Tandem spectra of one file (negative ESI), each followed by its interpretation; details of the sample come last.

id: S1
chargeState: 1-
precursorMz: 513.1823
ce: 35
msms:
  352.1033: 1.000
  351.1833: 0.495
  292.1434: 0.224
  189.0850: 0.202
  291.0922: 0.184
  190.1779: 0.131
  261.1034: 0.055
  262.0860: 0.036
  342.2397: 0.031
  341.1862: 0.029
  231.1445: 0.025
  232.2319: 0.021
The ion is C20H33O15-. This scan alone may not settle the call. RT = 30.4 min

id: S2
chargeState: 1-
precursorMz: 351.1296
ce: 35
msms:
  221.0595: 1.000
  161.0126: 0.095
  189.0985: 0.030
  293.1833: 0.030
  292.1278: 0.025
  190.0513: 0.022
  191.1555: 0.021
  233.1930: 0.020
The ion is C14H23O10-. This scan alone may not settle the call. Much of the strong signal is not assigned to this ion. RT = 30.1 min

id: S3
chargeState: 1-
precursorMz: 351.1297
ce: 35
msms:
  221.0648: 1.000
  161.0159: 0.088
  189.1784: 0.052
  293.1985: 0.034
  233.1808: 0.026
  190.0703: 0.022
The ion is C14H23O10-. This scan alone may not settle the call. RT = 30.1 min

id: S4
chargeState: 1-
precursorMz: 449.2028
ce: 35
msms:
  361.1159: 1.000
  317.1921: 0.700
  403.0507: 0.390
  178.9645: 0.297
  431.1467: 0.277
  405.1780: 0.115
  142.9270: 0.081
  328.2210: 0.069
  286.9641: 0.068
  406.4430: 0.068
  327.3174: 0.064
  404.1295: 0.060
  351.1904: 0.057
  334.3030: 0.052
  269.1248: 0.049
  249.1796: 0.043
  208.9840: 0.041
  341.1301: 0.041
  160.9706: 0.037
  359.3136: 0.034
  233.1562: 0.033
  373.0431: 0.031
Best ion formula, uncertain: C20H33O11-. Much of the strong signal is not assigned to this ion. RT = 30.0 min

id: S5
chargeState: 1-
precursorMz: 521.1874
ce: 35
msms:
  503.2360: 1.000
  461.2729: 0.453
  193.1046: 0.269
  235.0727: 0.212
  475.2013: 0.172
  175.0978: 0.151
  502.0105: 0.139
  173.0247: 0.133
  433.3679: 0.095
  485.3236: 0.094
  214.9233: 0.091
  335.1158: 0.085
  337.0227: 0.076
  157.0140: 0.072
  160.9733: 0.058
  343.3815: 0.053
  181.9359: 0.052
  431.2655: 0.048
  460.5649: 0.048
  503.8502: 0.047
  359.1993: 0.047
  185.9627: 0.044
Best ion formula, uncertain: C22H33O14-. Much of the strong signal is not assigned to this ion. RT = 30.0 min

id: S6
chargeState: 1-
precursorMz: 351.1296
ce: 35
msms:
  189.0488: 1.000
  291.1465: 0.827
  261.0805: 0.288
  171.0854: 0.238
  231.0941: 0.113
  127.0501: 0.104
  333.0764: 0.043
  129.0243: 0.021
Best ion formula, uncertain: C14H23O10-. This scan alone may not settle the call. Much of the strong signal is not assigned to this ion. RT = 30.1 min

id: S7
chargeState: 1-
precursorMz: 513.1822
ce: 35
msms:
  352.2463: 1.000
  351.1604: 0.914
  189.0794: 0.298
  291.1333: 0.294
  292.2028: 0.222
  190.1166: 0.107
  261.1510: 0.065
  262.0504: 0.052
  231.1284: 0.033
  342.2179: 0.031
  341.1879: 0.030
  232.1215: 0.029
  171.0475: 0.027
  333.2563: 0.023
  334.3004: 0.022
The ion is C20H33O15-. This scan alone may not settle the call. Much of the strong signal is not assigned to this ion. RT = 30.4 min

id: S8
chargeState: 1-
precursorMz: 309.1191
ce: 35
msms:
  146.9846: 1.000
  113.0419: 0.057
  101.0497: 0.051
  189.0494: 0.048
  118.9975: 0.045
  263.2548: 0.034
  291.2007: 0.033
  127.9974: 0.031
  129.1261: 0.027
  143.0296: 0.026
The ion is C12H21O9-. This scan alone may not settle the call. Much of the strong signal is not assigned to this ion. RT = 30.1 min

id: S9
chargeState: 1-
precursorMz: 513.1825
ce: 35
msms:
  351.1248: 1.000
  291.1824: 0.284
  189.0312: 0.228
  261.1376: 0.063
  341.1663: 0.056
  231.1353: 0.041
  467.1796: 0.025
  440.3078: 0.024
The ion is C20H33O15-. This scan alone may not settle the call. Much of the strong signal is not assigned to this ion. RT = 30.2 min

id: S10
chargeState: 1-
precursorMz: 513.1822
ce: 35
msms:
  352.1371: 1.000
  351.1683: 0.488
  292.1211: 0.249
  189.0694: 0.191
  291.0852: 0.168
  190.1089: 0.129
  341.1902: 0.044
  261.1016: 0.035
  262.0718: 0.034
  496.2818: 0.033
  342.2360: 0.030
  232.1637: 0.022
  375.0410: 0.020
The ion is C20H33O15-. This scan alone may not settle the call. RT = 30.4 min

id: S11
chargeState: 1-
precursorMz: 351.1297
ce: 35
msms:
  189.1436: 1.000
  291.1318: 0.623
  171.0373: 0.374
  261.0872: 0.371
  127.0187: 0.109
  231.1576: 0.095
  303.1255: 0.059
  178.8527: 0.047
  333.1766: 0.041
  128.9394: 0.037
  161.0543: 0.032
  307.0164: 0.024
Best ion formula, uncertain: C14H23O10-. This scan alone may not settle the call. Much of the strong signal is not assigned to this ion. RT = 30.0 min

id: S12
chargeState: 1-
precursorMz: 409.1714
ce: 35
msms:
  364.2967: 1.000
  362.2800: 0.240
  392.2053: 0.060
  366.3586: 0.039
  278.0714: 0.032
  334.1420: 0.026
The ion is C17H29O11-. This scan alone may not settle the call. Much of the strong signal is not assigned to this ion. RT = 30.5 min

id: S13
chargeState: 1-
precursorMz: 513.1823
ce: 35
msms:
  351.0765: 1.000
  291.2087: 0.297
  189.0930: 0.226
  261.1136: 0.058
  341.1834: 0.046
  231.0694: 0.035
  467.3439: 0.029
Ion C20H33O15-, likely [M-H]- of C20H34O15; structure open. This scan alone may not settle the call. RT = 30.3 min.
Peak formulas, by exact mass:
  351.0765 C9H19O14- (loss of C11H14O)
  261.1136 C15H17O4-
  189.0930 C12H13O2-

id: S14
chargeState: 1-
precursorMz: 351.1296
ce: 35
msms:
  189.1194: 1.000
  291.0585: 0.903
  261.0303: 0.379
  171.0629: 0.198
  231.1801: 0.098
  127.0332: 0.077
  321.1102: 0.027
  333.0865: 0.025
The ion is C14H23O10-. This scan alone may not settle the call. Much of the strong signal is not assigned to this ion. RT = 30.4 min

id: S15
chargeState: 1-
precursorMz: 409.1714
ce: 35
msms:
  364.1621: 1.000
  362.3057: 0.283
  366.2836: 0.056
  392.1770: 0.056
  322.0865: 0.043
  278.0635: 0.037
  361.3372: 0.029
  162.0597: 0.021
Best ion formula, uncertain: C17H29O11-. This ion alone may not settle the call. Much of the strong signal is not assigned to this ion. RT = 30.4 min

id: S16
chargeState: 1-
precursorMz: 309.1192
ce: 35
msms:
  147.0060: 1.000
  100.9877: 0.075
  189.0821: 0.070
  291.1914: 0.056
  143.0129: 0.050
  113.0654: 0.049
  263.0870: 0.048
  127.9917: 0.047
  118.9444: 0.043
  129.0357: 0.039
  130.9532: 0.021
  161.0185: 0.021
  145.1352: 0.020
The ion is C12H21O9-. This scan alone may not settle the call. Much of the strong signal is not assigned to this ion. RT = 30.2 min

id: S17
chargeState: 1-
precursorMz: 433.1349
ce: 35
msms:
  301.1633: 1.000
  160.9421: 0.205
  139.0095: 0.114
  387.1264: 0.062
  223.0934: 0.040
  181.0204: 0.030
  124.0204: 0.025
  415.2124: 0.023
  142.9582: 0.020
Formula candidates: C22H26ClN2O3S- (score 0.16, explains 66%). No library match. RT = 30.2 min

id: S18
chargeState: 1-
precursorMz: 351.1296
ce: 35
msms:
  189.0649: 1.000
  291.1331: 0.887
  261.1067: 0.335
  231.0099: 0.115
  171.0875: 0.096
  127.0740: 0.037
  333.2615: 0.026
The ion is C14H23O10-. This scan alone may not settle the call. Much of the strong signal is not assigned to this ion. RT = 30.5 min

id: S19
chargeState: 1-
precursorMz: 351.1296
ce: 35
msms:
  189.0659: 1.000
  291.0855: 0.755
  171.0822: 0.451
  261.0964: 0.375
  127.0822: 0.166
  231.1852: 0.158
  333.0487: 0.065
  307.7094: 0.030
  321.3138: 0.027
Best ion formula, uncertain: C14H23O10-. This scan alone may not settle the call. Much of the strong signal is not assigned to this ion. RT = 30.0 min

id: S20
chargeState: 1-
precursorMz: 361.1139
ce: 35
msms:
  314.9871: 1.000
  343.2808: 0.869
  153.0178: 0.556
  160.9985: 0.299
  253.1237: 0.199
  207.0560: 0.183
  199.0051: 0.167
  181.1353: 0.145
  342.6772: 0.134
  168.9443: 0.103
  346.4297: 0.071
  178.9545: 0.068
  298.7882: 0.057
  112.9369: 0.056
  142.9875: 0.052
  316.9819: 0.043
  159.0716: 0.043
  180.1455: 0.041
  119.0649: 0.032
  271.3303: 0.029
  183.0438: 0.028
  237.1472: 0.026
The ion is C15H21O10-. This scan alone may not settle the call. Much of the strong signal is not assigned to this ion. RT = 30.0 min

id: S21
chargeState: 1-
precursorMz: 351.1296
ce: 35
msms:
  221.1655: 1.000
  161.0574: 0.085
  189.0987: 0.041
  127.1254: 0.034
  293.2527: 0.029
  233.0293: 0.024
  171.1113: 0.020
Best ion formula, uncertain: C14H23O10-. This scan alone may not settle the call. Much of the strong signal is not assigned to this ion. RT = 30.1 min

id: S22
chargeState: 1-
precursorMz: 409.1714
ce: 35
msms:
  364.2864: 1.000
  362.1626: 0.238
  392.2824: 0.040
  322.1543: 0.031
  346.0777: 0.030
Best ion formula, uncertain: C17H29O11-. This ion alone may not settle the call. Much of the strong signal is not assigned to this ion. RT = 30.4 min

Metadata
Listed for the study as a whole: Petroselinum crispum, blank sample
Instrument: LTQ-FT (Thermo Fisher Scientific)
Run details: cultivar: Paramount; treatment: greenhouse grown, 34S labeled; organism: Petroselinum crispum; tissue: shoot
Study: LC-MS analysis of parsley
